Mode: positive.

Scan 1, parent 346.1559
'74.097' '6'
'86.097' '7' [C5H12N+]
'130.065' '10' [C9H8N+]
'144.045' '7' [C9H6NO+]
'144.081' '9' [C10H10N+]
'145.076' '10' [C9H9N2+]
'156.081' '5' [C11H10N+]
'159.092' '7' [C10H11N2+]
'168.082' '6' [C12H10N+]
'169.076' '35' [C11H9N2+]
'187.087' '18' [C11H11N2O+]
'188.071' '5' [C11H10NO2+]
'197.071' '9' [C12H9N2O+]
'203.081' '11' [C11H11N2O2+]
'215.082' '100' [C12H11N2O2+]
'269.108' '10' [C19H13N2+]
'283.120' '12'
'285.140' '5' [C20H17N2+]
-> [M+H]+ of C21H19N3O2; best candidate, uncertain: O=C(O)C1Cc2c([nH]c3ccccc23)C(Cc2c[nH]c3ccccc23)N1. Class: Harmala alkaloids. Confidence 0.64. tR 2.8 min.
Structure candidates for C21H19N3O2 [M+H]+, most likely first: O=C(O)C1Cc2c([nH]c3ccccc23)C(Cc2c[nH]c3ccccc23)N1, p=0.64; O=C(O)C1Cc2c([nH]c3ccccc23)C(Cc2cc3ccccc3[nH]2)N1, p=0.04; something else, p=0.32

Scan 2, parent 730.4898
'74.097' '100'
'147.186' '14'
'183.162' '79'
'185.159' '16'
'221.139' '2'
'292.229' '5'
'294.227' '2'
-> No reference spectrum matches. Tentative formulas, best first: C42H68NO9+ (score 0.56, explains 65%). The first would be C42H67NO9 as [M+H]+. By mass alone: 74.097 C4H12N+. tR 2.5 min.

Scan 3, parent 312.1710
'68.050' '10' [C4H6N+]
'72.081' '34' [C4H10N+]
'74.097' '9' [C4H12N+]
'130.065' '100' [C9H8N+]
'139.123' '8' [C8H15N2+]
'144.081' '19' [C10H10N+]
'149.108' '6' [C9H13N2+]
'156.081' '25' [C11H10N+]
'167.118' '93' [C9H15N2O+]
'168.081' '29' [C12H10N+]
'195.112' '13'
'196.076' '12' [C13H10NO+]
'213.103' '16' [C13H13N2O+]
'239.081' '13' [C14H11N2O2+]
'266.093' '12'
'267.150' '6' [C17H19N2O+]
'294.160' '6'
'312.172' '22' [C18H22N3O2+ (precursor)]
-> Ion formula C18H22N3O2+; adduct and structure open. This scan alone may not settle the call. Confidence 0.96. tR 2.9 min.

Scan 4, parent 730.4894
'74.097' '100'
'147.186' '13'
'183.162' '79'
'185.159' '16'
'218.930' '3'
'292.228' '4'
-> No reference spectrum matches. Tentative formulas, best first: C42H68NO9+ (score 0.63, explains 65%). The first would be C42H67NO9 as [M+H]+. By mass alone: 74.097 C4H12N+. tR 2.3 min.

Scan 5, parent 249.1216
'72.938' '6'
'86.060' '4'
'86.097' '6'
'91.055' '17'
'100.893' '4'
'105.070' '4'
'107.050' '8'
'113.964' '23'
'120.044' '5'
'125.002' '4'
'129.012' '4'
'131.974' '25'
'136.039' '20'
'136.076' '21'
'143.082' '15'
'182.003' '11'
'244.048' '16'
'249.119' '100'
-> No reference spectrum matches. No formula scored well. By mass alone: 143.082 C6H11N2O2+, 136.076 C8H10NO+, 107.050 C7H7O+, 105.070 C8H9+, 91.055 C7H7+, 86.097 C5H12N+, 86.060 C4H8NO+. Commonly read as 136.076 (tyrosine immonium), 91.055 (benzyl or tropylium), 86.097 (leucine or isoleucine immonium), though other structures fit. tR 2.2 min.

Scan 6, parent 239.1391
'89.060' '8'
'94.029' '100' [C5H4NO+]
'98.061' '7' [C5H8NO+]
'98.096' '7' [C6H12N+]
'110.061' '7' [C6H8NO+]
'116.050' '17' [C8H6N+]
'118.066' '40' [C8H8N+]
'141.102' '36' [C7H13N2O+]
'150.128' '66' [C10H16N+]
'168.081' '22' [C12H10N+]
'194.118' '11' [C11H16NO2+]
'211.086' '24'
'211.145' '21' [C11H19N2O2+]
'212.082' '88'
'216.085' '8'
'221.071' '14'
'221.129' '19' [C12H17N2O2+]
'239.139' '56' [C12H19N2O3+ (precursor)]
-> Best ion formula, uncertain: C12H19N2O3+. Confidence 0.88. tR 2.3 min.

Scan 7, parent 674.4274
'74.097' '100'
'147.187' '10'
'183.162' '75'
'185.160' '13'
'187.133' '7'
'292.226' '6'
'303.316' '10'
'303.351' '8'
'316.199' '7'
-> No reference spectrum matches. Tentative formulas, best first: C38H60NO9+ (score 0.23, explains 60%). By mass alone: 74.097 C4H12N+. tR 2.8 min.

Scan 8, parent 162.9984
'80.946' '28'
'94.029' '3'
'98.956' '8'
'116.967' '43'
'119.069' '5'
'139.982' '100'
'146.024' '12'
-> Likely inorganic or metal-containing ion. Confidence 0.80. tR 2.2 min.

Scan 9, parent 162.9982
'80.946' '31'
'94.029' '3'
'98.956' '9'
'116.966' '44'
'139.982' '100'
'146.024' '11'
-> Likely inorganic or metal-containing ion. Confidence 0.80. tR 2.9 min.

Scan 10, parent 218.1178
'55.055' '4'
'70.066' '3'
'72.081' '12' [C4H10N+]
'98.061' '15' [C5H8NO+]
'119.049' '4' [C8H7O+]
'147.044' '100' [C9H7O2+]
'194.943' '3'
'218.118' '92' [C13H16NO2+ (precursor)]
-> [M+H]+ of C13H15NO2; best candidate, uncertain: 3-(4-hydroxyphenyl)-1-pyrrolidin-1-ylprop-2-en-1-one, O=C(C=Cc1ccc(O)cc1)N1CCCC1. Confidence 0.64. tR 2.5 min.
Structure candidates for C13H15NO2 [M+H]+, most likely first: 3-(4-hydroxyphenyl)-1-pyrrolidin-1-ylprop-2-en-1-one, O=C(C=Cc1ccc(O)cc1)N1CCCC1, p=0.64; something else, p=0.36

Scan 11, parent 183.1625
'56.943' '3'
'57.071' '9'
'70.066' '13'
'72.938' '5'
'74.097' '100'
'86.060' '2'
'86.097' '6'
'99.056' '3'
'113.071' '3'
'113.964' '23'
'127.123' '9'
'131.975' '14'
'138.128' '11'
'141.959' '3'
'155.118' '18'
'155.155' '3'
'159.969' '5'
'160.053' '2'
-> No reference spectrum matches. No formula scored well. By mass alone: 138.128 C9H16N+, 127.123 C7H15N2+, 86.097 C5H12N+, 74.097 C4H12N+. tR 3.0 min.

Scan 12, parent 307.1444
'91.055' '2'
'130.065' '7' [C9H8N+ indolylmethyl (quinolinium)]
'132.081' '2'
'144.081' '5' [C10H10N+]
'146.060' '5' [C9H8NO+]
'156.081' '2'
'188.071' '8' [C11H10NO2+]
'230.097' '26' [C17H12N+]
'231.105' '3'
'232.112' '3'
'234.128' '18' [C17H16N+]
'244.112' '100' [C18H14N+]
'246.128' '2'
'272.107' '7' [C19H14NO+]
'290.118' '39' [C19H16NO2+]
-> Likely O=C(O)C1Cc2c([nH]c3ccccc23)C(Cc2ccccc2)N1 (C19H18N2O2, [M+H]+). Confidence 0.70. tR 2.4 min.
Structure candidates for C19H18N2O2 [M+H]+, most likely first: O=C(O)C1Cc2c([nH]c3ccccc23)C(Cc2ccccc2)N1, p=0.70; something else, p=0.30

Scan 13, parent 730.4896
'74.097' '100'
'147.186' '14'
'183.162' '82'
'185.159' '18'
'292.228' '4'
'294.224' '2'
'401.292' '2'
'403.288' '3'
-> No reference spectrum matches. Tentative formulas, best first: C42H68NO9+ (score 0.50, explains 63%). By mass alone: 74.097 C4H12N+. tR 2.6 min.

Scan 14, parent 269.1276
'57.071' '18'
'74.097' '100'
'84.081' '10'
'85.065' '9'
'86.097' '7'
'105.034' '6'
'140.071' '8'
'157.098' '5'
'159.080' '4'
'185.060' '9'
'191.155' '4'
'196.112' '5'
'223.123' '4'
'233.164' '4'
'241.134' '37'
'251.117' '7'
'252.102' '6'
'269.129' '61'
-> Best ion formula, uncertain: C16H17N2O2+. tR 2.5 min.

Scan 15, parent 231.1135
'68.050' '72' [C4H6N+]
'70.066' '9' [C4H8N+]
'86.060' '10' [C4H8NO+]
'91.055' '64' [C7H7+]
'107.049' '6' [C7H7O+]
'113.071' '100' [C5H9N2O+]
'114.055' '13' [C5H8NO2+]
'118.065' '12' [C8H8N+]
'119.050' '6' [C8H7O+]
'120.081' '14' [C8H10N+]
'125.071' '11' [C6H9N2O+]
'136.076' '51' [C8H10NO+]
'156.012' '6'
'163.050' '9' [C8H7N2O2+]
'186.091' '9' [C12H12NO+]
'203.118' '53' [C12H15N2O+]
'216.089' '13' [C12H12N2O2+•]
'231.114' '80' [C13H15N2O2+ (precursor)]
-> Best ion formula, uncertain: C13H15N2O2+. Confidence 0.51. tR 2.8 min.

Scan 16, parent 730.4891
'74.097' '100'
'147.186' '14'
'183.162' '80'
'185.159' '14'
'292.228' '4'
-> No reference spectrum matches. Tentative formulas, best first: C42H68NO9+ (score 0.72, explains 69%). The first would be C42H67NO9 as [M+H]+. By mass alone: 74.097 C4H12N+. tR 2.9 min.

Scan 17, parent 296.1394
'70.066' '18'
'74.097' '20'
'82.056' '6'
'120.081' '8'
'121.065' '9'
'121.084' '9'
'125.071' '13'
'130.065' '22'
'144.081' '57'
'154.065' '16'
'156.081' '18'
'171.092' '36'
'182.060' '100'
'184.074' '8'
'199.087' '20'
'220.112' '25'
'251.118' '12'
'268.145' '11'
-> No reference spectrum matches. Tentative formulas, best first: C17H18N3O2+ (score 0.84, explains 82%). The first would be C17H17N3O2 as [M+H]+. Under C17H18N3O2+: fragment formulas: 268.145 C16H18N3O+, 251.118 C16H15N2O+, 220.112 C16H14N+, 199.087 C12H11N2O+, 182.060 C12H8NO+, 171.092 C11H11N2+, 156.081 C11H10N+, 154.065 C11H8N+, 144.081 C10H10N+, 130.065 C9H8N+, 125.071 C6H9N2O+, 121.065 C8H9O+, 120.081 C8H10N+, 70.066 C4H8N+. Neutral losses: CO to 268.145, CH3NO to 251.118. tR 2.9 min.

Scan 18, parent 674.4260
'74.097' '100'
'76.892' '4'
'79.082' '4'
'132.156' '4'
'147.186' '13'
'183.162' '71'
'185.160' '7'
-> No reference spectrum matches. Tentative formulas, best first: C38H60NO9+ (score 0.24, explains 59%). By mass alone: 74.097 C4H12N+. tR 2.3 min.

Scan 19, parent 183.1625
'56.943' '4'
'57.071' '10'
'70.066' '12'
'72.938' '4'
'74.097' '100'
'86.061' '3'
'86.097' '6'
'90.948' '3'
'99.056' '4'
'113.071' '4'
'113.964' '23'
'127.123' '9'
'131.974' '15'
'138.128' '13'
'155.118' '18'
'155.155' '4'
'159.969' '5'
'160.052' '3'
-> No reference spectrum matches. No formula scored well. By mass alone: 138.128 C9H16N+, 127.123 C7H15N2+, 86.097 C5H12N+, 74.097 C4H12N+, 70.066 C4H8N+. tR 2.9 min.

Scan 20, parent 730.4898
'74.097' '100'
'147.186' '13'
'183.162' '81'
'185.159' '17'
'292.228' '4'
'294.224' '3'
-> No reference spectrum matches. Tentative formulas, best first: C42H68NO9+ (score 0.52, explains 63%). The first would be C42H67NO9 as [M+H]+. Under C42H68NO9+: assigned ions: 292.228 C18H30NO2+, 74.097 C4H12N+. tR 2.4 min.

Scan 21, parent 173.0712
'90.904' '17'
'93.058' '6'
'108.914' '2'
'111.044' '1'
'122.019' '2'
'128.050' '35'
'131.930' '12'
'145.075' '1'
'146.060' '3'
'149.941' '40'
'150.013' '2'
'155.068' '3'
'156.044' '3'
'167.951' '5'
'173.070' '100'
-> Best ion formula, uncertain: C10H9N2O+. This ion alone may not settle the call. tR 2.4 min.

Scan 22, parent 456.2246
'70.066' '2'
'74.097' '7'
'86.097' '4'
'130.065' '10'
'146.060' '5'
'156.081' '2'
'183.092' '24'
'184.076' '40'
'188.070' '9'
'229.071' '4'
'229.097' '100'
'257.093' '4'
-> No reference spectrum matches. No formula scored well. By mass alone: 130.065 C9H8N+, 74.097 C4H12N+. tR 2.7 min.

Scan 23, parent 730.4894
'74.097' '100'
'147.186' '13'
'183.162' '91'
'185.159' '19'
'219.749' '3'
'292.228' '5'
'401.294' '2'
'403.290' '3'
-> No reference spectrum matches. Tentative formulas, best first: C42H68NO9+ (score 0.46, explains 59%). By mass alone: 74.097 C4H12N+. tR 3.0 min.

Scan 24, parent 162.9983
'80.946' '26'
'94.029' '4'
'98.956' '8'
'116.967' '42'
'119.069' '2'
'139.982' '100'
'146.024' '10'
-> Likely inorganic or metal-containing ion. Confidence 0.80. tR 2.7 min.

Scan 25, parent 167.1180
'57.070' '2'
'68.050' '11' [C4H6N+]
'70.066' '14' [C4H8N+]
'72.082' '3'
'84.081' '6' [C5H10N+]
'84.960' '74'
'102.971' '12'
'107.086' '5' [C8H11+]
'110.096' '3'
'120.981' '4'
'121.085' '3'
'124.113' '9' [C8H14N+]
'125.071' '5' [C6H9N2O+]
'139.087' '13' [C7H11N2O+]
'139.123' '100' [C8H15N2+]
'143.996' '3'
'150.092' '20' [C9H12NO+]
'167.118' '57' [C9H15N2O+ (precursor)]
-> Best ion formula, uncertain: C9H15N2O+. Confidence 0.77. tR 2.9 min.

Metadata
Source: Bacillus subtilis
Treatment: untreated control
Project: ChemProp2-Xenobiotic Metabolism
